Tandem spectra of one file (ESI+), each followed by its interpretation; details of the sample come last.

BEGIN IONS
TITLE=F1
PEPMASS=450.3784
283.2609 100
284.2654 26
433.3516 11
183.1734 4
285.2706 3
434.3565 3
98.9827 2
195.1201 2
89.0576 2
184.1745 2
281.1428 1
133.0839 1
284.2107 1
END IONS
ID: Ion formula C24H52NO6+; adduct and structure open. Some main peaks are unassigned, so the spectrum may be mixed. RT = 7.6 min

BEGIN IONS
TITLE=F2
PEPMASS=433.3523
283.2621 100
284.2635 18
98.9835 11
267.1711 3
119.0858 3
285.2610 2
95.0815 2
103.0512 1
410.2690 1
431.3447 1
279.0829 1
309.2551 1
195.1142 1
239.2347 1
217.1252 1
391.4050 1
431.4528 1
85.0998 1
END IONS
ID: [M+H]+ of C24H48O6; probably 2-[2-[2-(2-hydroxyethoxy)ethoxy]ethoxy]ethyl hexadecanoate, CCCCCCCCCCCCCCCC(=O)OCCOCCOCCOCCO or a near isomer. Estimated probability 0.79. RT = 7.6 min.
Chance of each structure for C24H48O6 [M+H]+: 2-[2-[2-(2-hydroxyethoxy)ethoxy]ethoxy]ethyl hexadecanoate, CCCCCCCCCCCCCCCC(=O)OCCOCCOCCOCCO: 79%; not listed: 21%
Peak assignments: 283.2621: C18H35O2+ (loss of C6H14O4)

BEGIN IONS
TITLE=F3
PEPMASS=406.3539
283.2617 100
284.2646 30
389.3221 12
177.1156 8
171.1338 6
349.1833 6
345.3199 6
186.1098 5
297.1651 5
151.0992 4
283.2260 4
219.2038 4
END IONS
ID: Tentative composition C22H48NO5+. A better scan would help confirm this. Some main peaks are unassigned, so the spectrum may be mixed. RT = 7.6 min

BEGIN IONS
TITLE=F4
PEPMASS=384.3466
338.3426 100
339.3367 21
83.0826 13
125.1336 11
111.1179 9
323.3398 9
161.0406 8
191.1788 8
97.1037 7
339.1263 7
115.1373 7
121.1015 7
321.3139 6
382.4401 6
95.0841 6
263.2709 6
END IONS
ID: Ion C23H46NO3+, likely [M+H]+ of C23H45NO3; structure open. Estimated probability 0.76. RT = 7.7 min.
Peak assignments: 338.3426: C22H44NO+ (loss of CH2O2); 321.3139: C22H41O+ (loss of CH5NO2); 191.1788: C14H23+ (loss of C9H23NO3); 121.1015: C9H13+

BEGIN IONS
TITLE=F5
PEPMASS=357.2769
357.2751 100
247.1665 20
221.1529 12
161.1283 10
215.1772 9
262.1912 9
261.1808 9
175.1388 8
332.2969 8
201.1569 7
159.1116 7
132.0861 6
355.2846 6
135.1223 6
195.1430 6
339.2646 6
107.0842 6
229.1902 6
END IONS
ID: Mass differences fit H2O to 339.2646. No confident formula. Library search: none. RT = 7.7 min

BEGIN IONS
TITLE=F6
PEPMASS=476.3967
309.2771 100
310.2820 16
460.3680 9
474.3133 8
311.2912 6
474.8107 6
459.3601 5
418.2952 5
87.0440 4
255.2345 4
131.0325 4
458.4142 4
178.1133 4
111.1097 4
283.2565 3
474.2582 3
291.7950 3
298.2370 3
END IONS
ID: Ion formula C26H54NO6+; adduct and structure open. Some main peaks are unassigned, so the spectrum may be mixed. RT = 7.7 min

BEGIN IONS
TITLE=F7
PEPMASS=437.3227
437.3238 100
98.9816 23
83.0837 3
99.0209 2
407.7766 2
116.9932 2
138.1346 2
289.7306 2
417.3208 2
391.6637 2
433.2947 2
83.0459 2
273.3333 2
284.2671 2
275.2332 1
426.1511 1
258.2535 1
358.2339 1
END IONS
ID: Tentative composition C24H46NaO5+. This ion alone may not settle the call. RT = 7.7 min

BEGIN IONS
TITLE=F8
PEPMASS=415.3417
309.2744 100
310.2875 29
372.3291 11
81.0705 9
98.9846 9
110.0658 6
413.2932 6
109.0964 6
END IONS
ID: Tentative composition C24H47O5+. A better scan would help confirm this. Some main peaks are unassigned, so the spectrum may be mixed. RT = 7.7 min

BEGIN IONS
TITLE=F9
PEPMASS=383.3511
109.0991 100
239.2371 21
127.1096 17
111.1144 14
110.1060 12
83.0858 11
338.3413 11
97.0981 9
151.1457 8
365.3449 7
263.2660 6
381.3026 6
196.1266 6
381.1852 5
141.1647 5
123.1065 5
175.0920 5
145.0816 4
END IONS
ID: Ion formula C24H47O3+; adduct and structure open. A better scan would help confirm this. Some main peaks are unassigned, so the spectrum may be mixed. RT = 7.8 min

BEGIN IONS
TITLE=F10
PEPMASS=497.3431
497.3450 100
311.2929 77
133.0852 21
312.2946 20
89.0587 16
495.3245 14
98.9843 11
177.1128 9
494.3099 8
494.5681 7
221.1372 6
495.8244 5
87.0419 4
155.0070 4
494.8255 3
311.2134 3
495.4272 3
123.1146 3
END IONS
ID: Tentative composition C26H50NaO7+. Estimated probability 0.57. RT = 7.9 min.
Peak assignments: 497.3450: precursor; 311.2929: C20H39O2+ (loss of C6H11NaO5)

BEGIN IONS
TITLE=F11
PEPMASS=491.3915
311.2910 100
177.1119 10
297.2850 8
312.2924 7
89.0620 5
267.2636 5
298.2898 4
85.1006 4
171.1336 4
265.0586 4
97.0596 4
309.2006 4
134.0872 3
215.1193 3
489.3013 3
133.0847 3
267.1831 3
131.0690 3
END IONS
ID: Ion formula C27H55O7+; adduct and structure open. A better scan would help confirm this. Some main peaks are unassigned, so the spectrum may be mixed. RT = 7.9 min

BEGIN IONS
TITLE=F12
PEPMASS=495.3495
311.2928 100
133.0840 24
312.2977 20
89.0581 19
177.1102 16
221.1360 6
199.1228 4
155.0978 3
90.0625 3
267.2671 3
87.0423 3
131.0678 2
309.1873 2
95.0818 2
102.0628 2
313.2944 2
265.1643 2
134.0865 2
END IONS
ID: Tentative composition C32H47O4+. A better scan would help confirm this. Estimated probability 0.75. RT = 7.9 min.
Peak assignments: 311.2928: C20H39O2+ (loss of C12H8O2)

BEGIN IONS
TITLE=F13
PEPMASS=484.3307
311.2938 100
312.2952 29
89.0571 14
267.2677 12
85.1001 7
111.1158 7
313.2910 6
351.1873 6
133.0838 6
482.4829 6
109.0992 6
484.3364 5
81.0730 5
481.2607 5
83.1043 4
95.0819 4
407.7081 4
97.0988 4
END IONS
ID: Low-mass fragments fit 111.1158 C8H15+, 85.1001 C6H13+. No confident formula. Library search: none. RT = 7.9 min

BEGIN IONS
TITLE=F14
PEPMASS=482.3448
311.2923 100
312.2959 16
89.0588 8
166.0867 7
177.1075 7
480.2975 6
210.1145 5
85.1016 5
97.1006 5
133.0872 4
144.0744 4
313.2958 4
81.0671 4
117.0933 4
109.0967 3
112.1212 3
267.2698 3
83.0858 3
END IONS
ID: Low-mass fragments fit 89.0588 C4H9O2+, 85.1016 C6H13+. No confident formula. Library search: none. RT = 7.9 min

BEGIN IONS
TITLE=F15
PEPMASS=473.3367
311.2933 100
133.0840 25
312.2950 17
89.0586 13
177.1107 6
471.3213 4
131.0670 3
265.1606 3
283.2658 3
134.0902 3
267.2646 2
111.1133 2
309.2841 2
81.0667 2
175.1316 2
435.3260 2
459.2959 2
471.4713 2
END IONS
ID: Tentative composition C28H45N2O4+. A better scan would help confirm this. Estimated probability 0.79. RT = 7.9 min.
Peak assignments: 311.2933: C20H39O2+ (loss of C8H6N2O2)

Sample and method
Source: Homo sapiens
Mass spectrometer: maXis
Study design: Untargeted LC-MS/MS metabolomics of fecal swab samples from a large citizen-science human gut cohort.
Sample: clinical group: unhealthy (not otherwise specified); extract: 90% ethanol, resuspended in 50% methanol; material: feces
Project: AmericanGut3K dataset
Accession: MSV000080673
